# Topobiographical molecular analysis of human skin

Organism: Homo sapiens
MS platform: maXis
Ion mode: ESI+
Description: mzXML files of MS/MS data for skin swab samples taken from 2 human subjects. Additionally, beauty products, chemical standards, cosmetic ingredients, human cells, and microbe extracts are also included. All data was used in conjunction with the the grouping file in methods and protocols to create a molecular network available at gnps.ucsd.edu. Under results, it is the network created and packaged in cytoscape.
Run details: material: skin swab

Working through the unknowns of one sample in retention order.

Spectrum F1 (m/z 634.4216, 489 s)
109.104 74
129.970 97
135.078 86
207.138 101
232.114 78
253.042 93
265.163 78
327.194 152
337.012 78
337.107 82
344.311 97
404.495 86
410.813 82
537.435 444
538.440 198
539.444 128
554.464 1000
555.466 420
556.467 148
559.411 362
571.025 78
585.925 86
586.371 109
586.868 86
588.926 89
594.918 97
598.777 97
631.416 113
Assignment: Best ion formula, uncertain: C29H64NO11S+.

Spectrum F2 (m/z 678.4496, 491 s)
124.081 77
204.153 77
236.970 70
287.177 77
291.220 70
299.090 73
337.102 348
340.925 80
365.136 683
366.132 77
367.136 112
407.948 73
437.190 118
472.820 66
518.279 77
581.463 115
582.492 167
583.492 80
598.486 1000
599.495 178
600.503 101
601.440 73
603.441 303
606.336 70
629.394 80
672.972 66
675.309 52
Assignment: Best ion formula, uncertain: C31H68NO12S+. Another ion of the same compound would help confirm this.

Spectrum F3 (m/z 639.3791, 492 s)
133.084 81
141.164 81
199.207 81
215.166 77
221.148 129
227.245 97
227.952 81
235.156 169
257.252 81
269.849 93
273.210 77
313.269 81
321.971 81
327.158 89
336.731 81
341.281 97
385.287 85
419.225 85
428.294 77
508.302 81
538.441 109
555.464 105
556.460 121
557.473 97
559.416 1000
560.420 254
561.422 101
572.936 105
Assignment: Ion C29H60NaO11S+, likely [M+Na]+ of C29H60O11S; structure open. A better scan would help confirm this.
Ranked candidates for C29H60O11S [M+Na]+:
CCCCCCCCCCCCCCCOCCOCCOCCOCCOCCOCCOCCOS(=O)(=O)O (in silico), p=0.16
other, p=0.84
Fragment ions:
133.084: C6H13O3+
141.164: C10H21+
199.207: C13H27O+
313.269: C19H37O3+
385.287: C20H42NaO5+
419.225: C18H36NaO9+
559.416: C29H60NaO8+ (SO3 lost)

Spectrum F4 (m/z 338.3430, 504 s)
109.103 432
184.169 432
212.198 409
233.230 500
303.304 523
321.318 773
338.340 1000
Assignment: Best ion formula, uncertain: C22H44NO+.

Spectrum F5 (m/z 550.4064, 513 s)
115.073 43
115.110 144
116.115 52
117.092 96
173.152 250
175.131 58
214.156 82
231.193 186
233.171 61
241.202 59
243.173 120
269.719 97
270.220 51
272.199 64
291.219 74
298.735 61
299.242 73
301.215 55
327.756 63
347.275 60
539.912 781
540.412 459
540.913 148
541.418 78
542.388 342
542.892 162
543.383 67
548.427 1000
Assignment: Best ion formula, uncertain: C32H56NO6+. Another ion of the same compound would help confirm this. Much of the strong signal is not assigned to this ion.

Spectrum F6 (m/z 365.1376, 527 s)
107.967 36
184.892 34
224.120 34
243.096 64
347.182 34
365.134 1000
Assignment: Best ion formula, uncertain: C20H22NaO5+. A better scan would help confirm this.

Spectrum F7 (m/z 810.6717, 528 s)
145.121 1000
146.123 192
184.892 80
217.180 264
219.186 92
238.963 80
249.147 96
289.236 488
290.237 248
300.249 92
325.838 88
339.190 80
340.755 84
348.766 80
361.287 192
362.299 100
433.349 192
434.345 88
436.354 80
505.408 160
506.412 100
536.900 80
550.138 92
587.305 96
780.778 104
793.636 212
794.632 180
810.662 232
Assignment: Best ion formula, uncertain: C44H92NO11+.
Ranked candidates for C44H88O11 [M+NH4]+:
C1CCOCCCCOCCCCOCCCCOCCCCOCCCCOCCCCOCCCCOCCCCOCCCCOCCCCOC1, p=0.44
other, p=0.56
Fragment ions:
145.121: C8H17O2+
217.180: C12H25O3+
249.147: C15H21O3+
289.236: C16H33O4+
300.249: C17H34NO3+
339.190: C22H27O3+
361.287: C27H37+
434.345: C23H48NO6+
436.354: C30H46NO+
505.408: C28H57O7+
793.636: C44H89O11+ (NH3 lost)
794.632: C43H88NO11+ (CH4 lost)
810.662: C44H92NO11+ (precursor)

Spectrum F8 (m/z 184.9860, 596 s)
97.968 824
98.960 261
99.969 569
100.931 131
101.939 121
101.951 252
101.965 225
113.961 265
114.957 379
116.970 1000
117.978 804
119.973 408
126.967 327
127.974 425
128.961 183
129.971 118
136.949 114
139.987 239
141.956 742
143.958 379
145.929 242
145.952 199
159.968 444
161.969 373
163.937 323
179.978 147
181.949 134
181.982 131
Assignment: Reads as inorganic or metal-containing ion. A better scan would help confirm this.
